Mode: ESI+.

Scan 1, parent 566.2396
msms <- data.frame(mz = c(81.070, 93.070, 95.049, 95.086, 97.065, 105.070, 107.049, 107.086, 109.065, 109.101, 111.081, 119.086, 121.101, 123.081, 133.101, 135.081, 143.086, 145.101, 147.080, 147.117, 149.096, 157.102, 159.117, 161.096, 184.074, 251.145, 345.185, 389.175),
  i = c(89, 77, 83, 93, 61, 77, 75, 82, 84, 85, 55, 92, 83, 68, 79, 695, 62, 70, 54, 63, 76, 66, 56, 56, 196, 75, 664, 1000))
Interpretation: Ranked ion formulas (unconfirmed): C31H36NO9+ (91% of fragment height). Under C31H36NO9+: main product ions: 389.175 C25H25O4+, 345.185 C24H25O2+, 161.096 C11H13O+, 159.117 C12H15+, 157.102 C12H13+, 149.096 C10H13O+, 147.117 C11H15+, 147.080 C10H11O+, 145.101 C11H13+, 143.086 C11H11+, 135.081 C9H11O+, 133.101 C10H13+, 123.081 C8H11O+, 121.101 C9H13+, 119.086 C9H11+, 111.081 C7H11O+, 109.101 C8H13+, 109.065 C7H9O+, 107.086 C8H11+, 107.049 C7H7O+, 105.070 C8H9+, 97.065 C6H9O+, 95.086 C7H11+, 95.049 C6H7O+, 93.070 C7H9+, 81.070 C6H9+. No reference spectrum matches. Eluted at 598 s.

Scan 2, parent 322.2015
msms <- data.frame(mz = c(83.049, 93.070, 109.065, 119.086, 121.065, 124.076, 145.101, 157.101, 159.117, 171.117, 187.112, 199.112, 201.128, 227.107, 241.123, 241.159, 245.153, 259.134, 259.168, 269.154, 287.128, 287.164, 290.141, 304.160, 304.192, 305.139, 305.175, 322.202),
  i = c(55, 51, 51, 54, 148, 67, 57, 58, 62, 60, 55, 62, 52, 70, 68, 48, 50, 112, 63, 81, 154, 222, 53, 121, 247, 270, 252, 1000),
  annotation = c("C5H7O+", "C7H9+", "C7H9O+", "C9H11+", "C8H9O+", "C7H10NO+ (loss of C11H18O3)", "C11H13+ (loss of C7H15NO4)", "C12H13+ (loss of C6H15NO4)", "C12H15+ (loss of C6H13NO4)", "C13H15+ (loss of C5H13NO4)", "C13H15O+ (loss of C5H13NO3)", NA, "C14H17O+ (loss of C4H11NO3)", "C15H15O2+ (loss of C3H13NO2)", "C16H17O2+ (loss of C2H11NO2)", "C17H21O+ (loss of CH7NO3)", "C16H21O2+ (loss of C2H7NO2)", "C16H19O3+ (loss of C2H9NO)", NA, "C18H21O2+ (loss of 2 H2O + NH3)", NA, "C18H23O3+ (loss of H2O + NH3)", NA, NA, "C18H26NO3+ (loss of H2O)", NA, "C18H25O4+ (loss of NH3)", "C18H28NO4+ precursor"))
Interpretation: Ion formula C18H28NO4+; adduct and structure open. Estimated probability 1.00. Eluted at 414 s.

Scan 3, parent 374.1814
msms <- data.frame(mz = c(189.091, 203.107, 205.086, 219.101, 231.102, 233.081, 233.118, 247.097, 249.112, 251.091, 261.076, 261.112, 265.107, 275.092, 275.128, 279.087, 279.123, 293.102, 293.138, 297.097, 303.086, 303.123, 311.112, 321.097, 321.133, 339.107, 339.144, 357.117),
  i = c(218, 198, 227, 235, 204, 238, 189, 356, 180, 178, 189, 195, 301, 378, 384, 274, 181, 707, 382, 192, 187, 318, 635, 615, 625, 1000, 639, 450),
  annotation = c("C12H13O2+ (loss of C5H15NO6)", "C13H15O2+ (loss of C4H13NO6)", "C12H13O3+ (loss of C5H15NO5)", NA, "C14H15O3+ (loss of C3H13NO5)", NA, "C14H17O3+ (loss of C3H11NO5)", "C14H15O4+ (loss of C3H13NO4)", "C14H17O4+ (loss of C3H11NO4)", NA, "C14H13O5+ (loss of C3H15NO3)", "C15H17O4+ (loss of C2H11NO4)", "C14H17O5+ (loss of C3H11NO3)", "C15H15O5+ (loss of C2H13NO3)", "C16H19O4+ (loss of CH9NO4)", "C14H15O6+ (loss of C3H13NO2)", "C15H19O5+ (loss of C2H9NO3)", "C15H17O6+ (loss of C2H11NO2)", "C16H21O5+ (loss of CH7NO3)", "C14H17O7+ (loss of C3H11NO)", NA, "C17H19O5+ (loss of H9NO3)", "C15H19O7+ (loss of C2H9NO)", NA, "C17H21O6+ (loss of 2 H2O + NH3)", NA, "C17H23O7+ (loss of H2O + NH3)", NA))
Interpretation: Ion C17H28NO8+, likely [M+NH4]+ of C17H24O8; structure open. Estimated probability 0.97. Eluted at 221 s.

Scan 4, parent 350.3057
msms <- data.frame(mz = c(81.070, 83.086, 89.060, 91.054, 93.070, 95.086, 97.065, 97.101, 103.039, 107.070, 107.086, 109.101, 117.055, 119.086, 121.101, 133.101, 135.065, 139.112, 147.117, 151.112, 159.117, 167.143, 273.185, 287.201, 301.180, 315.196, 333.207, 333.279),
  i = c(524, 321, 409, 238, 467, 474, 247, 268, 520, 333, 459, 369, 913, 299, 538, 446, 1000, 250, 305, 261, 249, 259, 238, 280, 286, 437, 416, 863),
  annotation = c("C6H9+", "C6H11+", NA, "C7H7+", "C7H9+", "C7H11+", "C6H9O+", "C7H13+", NA, NA, "C8H11+", "C8H13+", NA, "C9H11+", "C9H13+", "C10H13+", NA, "C9H15O+", "C11H15+", "C10H15O+ (loss of C12H25NO)", "C12H15+ (loss of C10H25NO2)", "C11H19O+ (loss of C11H21NO)", NA, NA, NA, NA, NA, "C22H37O2+ (loss of NH3)"))
Interpretation: Ion formula C22H40NO2+; adduct and structure open. Estimated probability 0.98. Eluted at 605 s.

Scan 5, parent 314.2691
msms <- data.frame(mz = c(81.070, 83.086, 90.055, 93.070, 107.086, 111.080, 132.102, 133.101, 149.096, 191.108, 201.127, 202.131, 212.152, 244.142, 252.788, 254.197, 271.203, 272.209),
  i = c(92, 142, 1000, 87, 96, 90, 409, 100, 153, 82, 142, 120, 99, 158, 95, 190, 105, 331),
  annotation = c("C6H9+", "C6H11+", "C3H8NO2+", "C7H9+", "C8H11+", "C7H11O+", "C6H14NO2+ (loss of C12H22O)", "C10H13+ (loss of C8H23NO3)", "C10H13O+ (loss of C8H23NO2)", NA, NA, NA, NA, NA, NA, NA, NA, NA))
Interpretation: Ion C18H36NO3+, likely [M+H]+ of C18H35NO3; structure open. Estimated probability 0.81. Eluted at 654 s.

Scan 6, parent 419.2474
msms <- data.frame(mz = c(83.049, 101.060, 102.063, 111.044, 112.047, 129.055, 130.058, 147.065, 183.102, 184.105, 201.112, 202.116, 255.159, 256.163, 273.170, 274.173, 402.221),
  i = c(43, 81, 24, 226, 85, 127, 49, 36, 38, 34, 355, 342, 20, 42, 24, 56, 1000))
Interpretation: Tentative composition C20H36NO8+. What was isolated is the M+1 isotope of that ion. Eluted at 579 s.

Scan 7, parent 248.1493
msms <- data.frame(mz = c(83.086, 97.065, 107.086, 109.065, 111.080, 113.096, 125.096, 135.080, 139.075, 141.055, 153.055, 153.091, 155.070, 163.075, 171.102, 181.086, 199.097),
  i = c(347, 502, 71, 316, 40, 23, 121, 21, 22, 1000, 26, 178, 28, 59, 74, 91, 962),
  annotation = c("C6H11+ (loss of C5H11NO5)", "C6H9O+ (loss of C5H13NO4)", "C8H11+ (loss of C3H11NO5)", "C7H9O+ (loss of C4H13NO4)", NA, NA, "C8H13O+ (loss of C3H9NO4)", NA, NA, NA, NA, "C9H13O2+ (loss of C2H9NO3)", NA, "C10H11O2+ (loss of CH11NO3)", "C9H15O3+ (loss of C2H7NO2)", "C10H13O3+ (loss of CH9NO2)", "C10H15O4+ (loss of CH7NO)"))
Interpretation: Ion C11H22NO5+, likely [M+NH4]+ of C11H18O5; structure open. Estimated probability 0.99. Eluted at 280 s.

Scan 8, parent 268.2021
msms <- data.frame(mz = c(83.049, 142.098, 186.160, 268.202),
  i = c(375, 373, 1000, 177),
  annotation = c("C5H7O+ (loss of C9H19N3O)", "C6H12N3O+ (loss of C8H14O)", "C9H20N3O+ (loss of C5H6O)", "C14H26N3O2+ precursor"))
Interpretation: Tentative composition C14H26N3O2+. Estimated probability 0.88. Eluted at 446 s.

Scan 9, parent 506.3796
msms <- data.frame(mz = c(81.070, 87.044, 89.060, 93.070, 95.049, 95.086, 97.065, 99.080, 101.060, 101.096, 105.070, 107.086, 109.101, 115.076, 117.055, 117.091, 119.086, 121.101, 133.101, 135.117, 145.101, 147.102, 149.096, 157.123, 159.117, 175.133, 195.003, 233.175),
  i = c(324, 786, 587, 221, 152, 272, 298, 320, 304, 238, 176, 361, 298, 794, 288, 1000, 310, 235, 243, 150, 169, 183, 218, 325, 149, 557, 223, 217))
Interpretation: Small ions: 159.117 C12H15+, 157.123 C9H17O2+, 149.096 C10H13O+, 147.102 C7H15O3+, 145.101 C11H13+, 135.117 C10H15+, 133.101 C10H13+, 121.101 C9H13+, 119.086 C9H11+, 117.091 C6H13O2+, 117.055 C5H9O3+, 115.076 C6H11O2+, 109.101 C8H13+, 107.086 C8H11+, 105.070 C8H9+, 101.096 C6H13O+, 101.060 C5H9O2+, 99.080 C6H11O+, 97.065 C6H9O+, 95.086 C7H11+, 95.049 C6H7O+, 93.070 C7H9+, 89.060 C4H9O2+, 87.044 C4H7O2+, 81.070 C6H9+. No formula scored well. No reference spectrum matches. Eluted at 619 s.

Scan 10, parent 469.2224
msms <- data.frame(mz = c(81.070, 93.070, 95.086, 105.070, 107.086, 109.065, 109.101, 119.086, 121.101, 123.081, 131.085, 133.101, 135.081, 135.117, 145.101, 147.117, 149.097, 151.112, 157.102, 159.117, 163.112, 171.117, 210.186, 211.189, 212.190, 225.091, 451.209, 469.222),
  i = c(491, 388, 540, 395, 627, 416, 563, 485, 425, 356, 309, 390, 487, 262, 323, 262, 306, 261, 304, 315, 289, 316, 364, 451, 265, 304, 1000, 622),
  annotation = c("C6H9+", "C7H9+", "C7H11+", "C8H9+", "C8H11+", "C7H9O+", "C8H13+", "C9H11+", "C9H13+", "C8H11O+", "C10H11+", "C10H13+", "C9H11O+", "C10H15+", "C11H13+", "C11H15+", "C10H13O+", "C10H15O+", "C12H13+", "C12H15+", "C11H15O+", "C13H15+", NA, NA, NA, "C15H13O2+", NA, "C27H33O7+ precursor"))
Interpretation: Tentative composition C27H33O7+. Estimated probability 0.54. Eluted at 617 s.

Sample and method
Source given for the study: Ocean Environmental Samples
Instrument: Q Exactive
Method: Q Exactive
Data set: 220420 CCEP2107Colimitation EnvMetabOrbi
Keywords: Ocean
